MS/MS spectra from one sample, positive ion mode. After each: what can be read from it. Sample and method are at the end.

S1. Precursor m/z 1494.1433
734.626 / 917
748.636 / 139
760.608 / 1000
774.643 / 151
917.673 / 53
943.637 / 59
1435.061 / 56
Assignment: Ion formula probably C80H164N2NaO16P2+. Another ion of the same compound would help confirm this. Some main peaks are unassigned, so the spectrum may be mixed. It comes off at 55.1 min.

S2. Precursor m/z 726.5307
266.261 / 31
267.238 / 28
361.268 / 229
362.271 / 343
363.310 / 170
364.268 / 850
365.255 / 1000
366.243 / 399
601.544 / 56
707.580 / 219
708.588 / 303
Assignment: Ion formula probably C41H75NO7P+. What was isolated is the M+2 isotope of that ion. It comes off at 55.4 min.

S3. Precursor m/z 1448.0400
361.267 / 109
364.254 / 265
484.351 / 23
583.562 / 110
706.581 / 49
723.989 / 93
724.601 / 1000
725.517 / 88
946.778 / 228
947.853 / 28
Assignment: Ion formula C82H149N2O14P2+; adduct and structure open. Another ion of the same compound would help confirm this. Some main peaks are unassigned, so the spectrum may be mixed. It comes off at 55.4 min.

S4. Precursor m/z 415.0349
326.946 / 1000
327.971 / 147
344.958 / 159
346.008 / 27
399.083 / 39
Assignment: Reads as inorganic or metal-containing ion. It comes off at 55.6 min.

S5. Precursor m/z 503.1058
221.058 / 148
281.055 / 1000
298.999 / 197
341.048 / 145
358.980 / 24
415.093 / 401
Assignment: Reads as siloxane background ion. This scan alone may not settle the call. It comes off at 55.6 min.

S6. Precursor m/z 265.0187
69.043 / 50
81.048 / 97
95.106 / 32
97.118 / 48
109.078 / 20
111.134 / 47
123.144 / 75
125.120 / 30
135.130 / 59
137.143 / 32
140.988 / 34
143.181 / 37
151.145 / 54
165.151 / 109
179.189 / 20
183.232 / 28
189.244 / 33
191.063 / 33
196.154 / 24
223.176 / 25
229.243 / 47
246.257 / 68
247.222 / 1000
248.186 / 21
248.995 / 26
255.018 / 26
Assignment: Reads as inorganic or metal-containing ion. This scan alone may not settle the call. It comes off at 55.7 min.

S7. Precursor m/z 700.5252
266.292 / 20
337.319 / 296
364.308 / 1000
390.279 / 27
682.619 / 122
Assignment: Ion formula C39H75NO7P+; adduct and structure open. This scan alone may not settle the call. It comes off at 55.7 min.

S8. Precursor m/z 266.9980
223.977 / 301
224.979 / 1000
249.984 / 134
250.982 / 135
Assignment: Reads as inorganic or metal-containing ion. It comes off at 55.7 min.

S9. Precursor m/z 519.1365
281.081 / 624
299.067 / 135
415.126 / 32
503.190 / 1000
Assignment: Reads as siloxane background ion. This scan alone may not settle the call. It comes off at 55.7 min.

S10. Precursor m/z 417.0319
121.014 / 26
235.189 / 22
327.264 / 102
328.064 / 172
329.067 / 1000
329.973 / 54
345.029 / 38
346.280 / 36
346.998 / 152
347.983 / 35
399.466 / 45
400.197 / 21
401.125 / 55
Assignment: Reads as inorganic or metal-containing ion. This scan alone may not settle the call. It comes off at 55.8 min.

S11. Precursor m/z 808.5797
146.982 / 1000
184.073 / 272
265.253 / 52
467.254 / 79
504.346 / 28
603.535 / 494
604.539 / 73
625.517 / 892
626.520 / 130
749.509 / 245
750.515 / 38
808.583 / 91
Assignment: Ion formula C44H84NNaO8P+; adduct and structure open. It comes off at 55.8 min.
Annotated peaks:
146.982: C2H5NaO4P+
265.253: C18H33O+
467.254: C23H41NaO6P+
749.509: C41H75NaO8P+ (loss of C3H9N)
808.583: C44H84NNaO8P+ (precursor)

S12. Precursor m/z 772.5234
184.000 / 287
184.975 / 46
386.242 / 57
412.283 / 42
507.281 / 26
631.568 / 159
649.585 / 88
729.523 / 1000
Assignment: Tentatively the lipid PE O-38:6 (C43H76NO7P, [M+Na]+). This scan alone may not settle the call. It comes off at 55.9 min.
Annotated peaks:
386.242: C18H38NNaO4P+
631.568: C41H75O4+ (loss of C2HNNaO3P)
729.523: C42H75NaO6P+ (loss of HNCO)

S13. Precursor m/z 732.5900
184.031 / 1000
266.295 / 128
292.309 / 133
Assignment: Ion formula probably C41H83NO7P+. This scan alone may not settle the call. It comes off at 55.9 min.

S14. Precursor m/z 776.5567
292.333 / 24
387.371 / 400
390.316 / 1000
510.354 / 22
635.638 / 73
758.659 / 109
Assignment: Tentatively the lipid PE 40:5 (C45H80NO8P, [M+H-H2O]+). It comes off at 55.9 min.
Annotated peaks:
390.316: C28H40N+

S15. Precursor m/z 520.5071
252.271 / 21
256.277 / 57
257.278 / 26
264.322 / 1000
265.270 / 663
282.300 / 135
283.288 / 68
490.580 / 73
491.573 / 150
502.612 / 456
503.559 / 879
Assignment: Ion formula C34H66NO2+; adduct and structure open. This scan alone may not settle the call. Some main peaks are unassigned, so the spectrum may be mixed. It comes off at 56.0 min.

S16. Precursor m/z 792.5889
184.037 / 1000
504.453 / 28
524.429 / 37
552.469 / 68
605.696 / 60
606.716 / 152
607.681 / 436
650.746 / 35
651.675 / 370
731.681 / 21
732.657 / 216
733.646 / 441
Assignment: Likely the lipid PC 38:4 (C46H84NO8P, [M+H-H2O]+). Some main peaks are unassigned, so the spectrum may be mixed. It comes off at 56.0 min.

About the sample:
Species: Homo sapiens
Instrument: LTQ Orbitrap Velos
Run details: treatment: MERS-CoV expressing RFP infection; material: Calu-3 2B4 cells; time: 3 hours; method: lipidomics, positive mode
Data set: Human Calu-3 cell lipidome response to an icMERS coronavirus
